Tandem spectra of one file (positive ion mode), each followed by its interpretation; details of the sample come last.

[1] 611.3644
strong (>30%): 499.2401 [C32H36O3P+]
medium (5-30%): 443.1778 [C28H28O3P+] 555.3031 [C36H44O3P+ (loss of C4H8)]
weak (<5%): 611.3644 [C40H52O3P+ (precursor)]
ID: Best ion formula, uncertain: C40H52O3P+. Likely class: Benzene and substituted derivatives. Eluted at 943 s.
Candidates for C40H51O3P [M+H]+, with the chance of each: CC(C)(C)c1ccc(OP(Oc2ccc(-c3ccccc3)cc2)Oc2ccc(C(C)(C)C)cc2C(C)(C)C)c(C(C)(C)C)c1 (in silico) (0.10); other (0.90)

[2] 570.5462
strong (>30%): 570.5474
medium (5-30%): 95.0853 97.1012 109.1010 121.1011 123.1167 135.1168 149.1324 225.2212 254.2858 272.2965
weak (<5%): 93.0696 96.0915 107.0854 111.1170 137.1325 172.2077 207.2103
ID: Small ions: 149.1324 C11H17+, 137.1325 C10H17+, 135.1168 C10H15+, 123.1167 C9H15+, 121.1011 C9H13+, 111.1170 C8H15+, 109.1010 C8H13+, 107.0854 C8H11+, 97.1012 C7H13+, 95.0853 C7H11+, 93.0696 C7H9+. Eluted at 960 s.

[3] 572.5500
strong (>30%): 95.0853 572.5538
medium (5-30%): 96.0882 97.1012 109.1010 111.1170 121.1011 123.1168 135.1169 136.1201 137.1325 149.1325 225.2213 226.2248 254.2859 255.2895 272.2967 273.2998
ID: Small ions: 149.1325 C11H17+, 137.1325 C10H17+, 135.1169 C10H15+, 123.1168 C9H15+, 121.1011 C9H13+, 111.1170 C8H15+, 109.1010 C8H13+, 97.1012 C7H13+, 95.0853 C7H11+. Eluted at 961 s.

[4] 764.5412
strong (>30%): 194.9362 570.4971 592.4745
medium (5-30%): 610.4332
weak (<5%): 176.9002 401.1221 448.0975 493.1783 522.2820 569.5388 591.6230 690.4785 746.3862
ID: Best ion formula, uncertain: C40H79NO10P+. A better scan would help confirm this. Eluted at 963 s.

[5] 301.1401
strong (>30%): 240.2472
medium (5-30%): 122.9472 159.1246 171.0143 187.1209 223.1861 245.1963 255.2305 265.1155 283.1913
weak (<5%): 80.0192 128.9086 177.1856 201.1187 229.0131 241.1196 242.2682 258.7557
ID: Composition C16H22NaO4+; not identified further. Another ion of the same compound would help confirm this. Eluted at 967 s.

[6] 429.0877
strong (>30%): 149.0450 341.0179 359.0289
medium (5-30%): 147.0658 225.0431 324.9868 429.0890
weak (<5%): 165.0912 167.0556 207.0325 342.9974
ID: Reads as siloxane background ion. Eluted at 969 s.

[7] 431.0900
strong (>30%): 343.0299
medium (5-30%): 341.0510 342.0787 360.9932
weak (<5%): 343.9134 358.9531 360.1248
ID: Reads as inorganic or metal-containing ion. A better scan would help confirm this. Eluted at 974 s.

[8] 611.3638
strong (>30%): 499.2397 [C32H36O3P+]
medium (5-30%): 443.1776 [C28H28O3P+] 555.3026 [C36H44O3P+ (loss of C4H8)]
weak (<5%): 611.3647 [C40H52O3P+ (precursor)]
ID: Best ion formula, uncertain: C40H52O3P+. Eluted at 980 s.
Candidates for C40H51O3P [M+H]+, with the chance of each: CC(C)(C)c1ccc(OP(Oc2ccc(-c3ccccc3)cc2)Oc2ccc(C(C)(C)C)cc2C(C)(C)C)c(C(C)(C)C)c1 (in silico) (0.10); other (0.90)

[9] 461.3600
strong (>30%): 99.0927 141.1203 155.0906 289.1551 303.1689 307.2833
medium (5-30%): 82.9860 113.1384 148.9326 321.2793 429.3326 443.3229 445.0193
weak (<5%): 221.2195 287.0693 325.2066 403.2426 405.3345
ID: Best ion formula, uncertain: C29H49O4+. A better scan would help confirm this. Some main peaks are unassigned, so the spectrum may be mixed. Eluted at 982 s.

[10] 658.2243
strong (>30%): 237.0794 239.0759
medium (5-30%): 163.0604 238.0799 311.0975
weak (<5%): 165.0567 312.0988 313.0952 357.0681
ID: Ranked ion formulas (unconfirmed): C34H37NNaO11+ (score 0.12, explains 100%). Eluted at 985 s.

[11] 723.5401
strong (>30%): 540.4754 664.4679 [C36H68NNaO6P+ (loss of C3H9N)]
medium (5-30%): 146.9819 [C2H5NaO4P+]
weak (<5%): 500.4833 518.4935 723.5426 [C39H77N2NaO6P+ (precursor)]
ID: A weak lead: SM 34:2;O2, C39H77N2O6P, [M+Na]+. Eluted at 986 s.

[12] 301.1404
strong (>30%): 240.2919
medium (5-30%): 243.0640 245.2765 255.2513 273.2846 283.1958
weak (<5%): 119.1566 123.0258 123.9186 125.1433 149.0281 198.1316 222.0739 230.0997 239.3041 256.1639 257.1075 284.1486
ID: Composition C16H22NaO4+; not identified further. Another ion of the same compound would help confirm this. Some main peaks are unassigned, so the spectrum may be mixed. Eluted at 996 s.

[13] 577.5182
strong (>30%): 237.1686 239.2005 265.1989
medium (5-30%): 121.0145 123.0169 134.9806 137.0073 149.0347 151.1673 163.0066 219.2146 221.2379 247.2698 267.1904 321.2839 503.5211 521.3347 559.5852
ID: Best ion formula, uncertain: C37H69O4+. Some main peaks are unassigned, so the spectrum may be mixed. Eluted at 1005 s.

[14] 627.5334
strong (>30%): 95.0853 [C7H11+] 341.3050 [C21H41O3+] 627.5349 [C41H71O4+ (precursor)]
medium (5-30%): 91.0539 [C7H7+] 93.0696 [C7H9+] 97.1010 [C7H13+] 105.0698 [C8H9+] 107.0855 [C8H11+] 109.1011 [C8H13+] 117.0699 [C9H9+] 119.0856 [C9H11+] 121.1012 [C9H13+] 123.1168 [C9H15+] 131.0855 [C10H11+] 133.1013 [C10H13+] 147.1169 [C11H15+] 203.1796 [C15H23+] 395.3155 [C24H43O4+]
ID: Best ion formula, uncertain: C41H71O4+. Eluted at 1015 s.

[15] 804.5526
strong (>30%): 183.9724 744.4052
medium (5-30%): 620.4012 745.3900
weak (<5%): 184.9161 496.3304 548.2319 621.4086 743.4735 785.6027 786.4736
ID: Best ion formula, uncertain: C46H79NO8P+. A better scan would help confirm this. Some main peaks are unassigned, so the spectrum may be mixed. Eluted at 1017 s.

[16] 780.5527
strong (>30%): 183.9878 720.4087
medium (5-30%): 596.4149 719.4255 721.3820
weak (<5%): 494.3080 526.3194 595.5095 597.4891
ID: Best ion formula, uncertain: C44H79NO8P+. Eluted at 1019 s.

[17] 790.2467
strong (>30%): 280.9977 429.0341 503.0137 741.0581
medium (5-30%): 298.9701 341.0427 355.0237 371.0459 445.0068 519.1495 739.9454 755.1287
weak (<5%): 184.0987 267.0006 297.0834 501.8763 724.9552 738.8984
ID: Reads as siloxane background ion. A better scan would help confirm this. Eluted at 1021 s.

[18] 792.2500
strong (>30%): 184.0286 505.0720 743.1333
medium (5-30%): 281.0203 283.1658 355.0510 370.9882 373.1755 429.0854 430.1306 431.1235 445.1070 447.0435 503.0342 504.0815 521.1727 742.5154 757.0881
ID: Reads as siloxane background ion. A better scan would help confirm this. Eluted at 1022 s.

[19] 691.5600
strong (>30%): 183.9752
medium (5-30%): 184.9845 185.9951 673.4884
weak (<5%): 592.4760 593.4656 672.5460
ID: Reads as inorganic or metal-containing ion. A better scan would help confirm this. Eluted at 1026 s.

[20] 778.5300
strong (>30%): 146.9818 [C2H5NaO4P+] 595.4698 719.4619 [C39H69NaO8P+ (loss of C3H9N)] 778.5363 [C42H78NNaO8P+ (precursor)]
medium (5-30%): 573.4877
weak (<5%): 184.0734 439.2220 465.2369 524.3102
ID: Best ion formula, uncertain: C42H78NNaO8P+. Likely class: Glycerophospholipids. Eluted at 1026 s.

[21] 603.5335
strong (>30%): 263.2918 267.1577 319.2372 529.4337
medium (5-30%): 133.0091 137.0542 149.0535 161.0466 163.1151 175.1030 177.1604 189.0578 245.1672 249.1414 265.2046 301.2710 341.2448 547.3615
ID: Best ion formula, uncertain: C39H71O4+. Some main peaks are unassigned, so the spectrum may be mixed. Eluted at 1032 s.

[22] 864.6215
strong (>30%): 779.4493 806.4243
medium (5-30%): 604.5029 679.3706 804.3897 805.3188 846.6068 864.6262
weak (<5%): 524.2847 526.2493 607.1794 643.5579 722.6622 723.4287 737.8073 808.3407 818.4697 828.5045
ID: Best ion formula, uncertain: C46H90NO11S+. A better scan would help confirm this. Some main peaks are unassigned, so the spectrum may be mixed. Eluted at 1039 s.

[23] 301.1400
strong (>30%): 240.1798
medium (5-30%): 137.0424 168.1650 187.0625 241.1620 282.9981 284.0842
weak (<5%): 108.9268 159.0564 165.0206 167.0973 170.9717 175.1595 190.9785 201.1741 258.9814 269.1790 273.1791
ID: Composition C16H22NaO4+; not identified further. Another ion of the same compound would help confirm this. Some main peaks are unassigned, so the spectrum may be mixed. Eluted at 1042 s.

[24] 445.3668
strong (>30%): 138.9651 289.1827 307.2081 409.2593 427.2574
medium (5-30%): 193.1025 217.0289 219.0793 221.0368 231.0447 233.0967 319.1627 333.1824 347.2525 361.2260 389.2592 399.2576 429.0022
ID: Best ion formula, uncertain: C29H49O3+. A better scan would help confirm this. Some main peaks are unassigned, so the spectrum may be mixed. Eluted at 1045 s.

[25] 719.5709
strong (>30%): 184.0290 [C8H9O3P+•]
medium (5-30%): 184.9931 595.4776 [C31H68N2O6P+] 596.4707 701.5546 702.5659
ID: Probably SM 34:1;O3, C39H79N2O7P, as [M+H]+. A better scan would help confirm this. Eluted at 1049 s.

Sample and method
Species: Homo sapiens
Acquired on: LTQ Velos ETD
Study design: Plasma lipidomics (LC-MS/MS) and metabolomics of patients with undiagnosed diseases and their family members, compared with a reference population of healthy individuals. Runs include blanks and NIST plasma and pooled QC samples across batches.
Material: blood plasma
Method: LC-MS/MS lipidomics, positive mode
Clinical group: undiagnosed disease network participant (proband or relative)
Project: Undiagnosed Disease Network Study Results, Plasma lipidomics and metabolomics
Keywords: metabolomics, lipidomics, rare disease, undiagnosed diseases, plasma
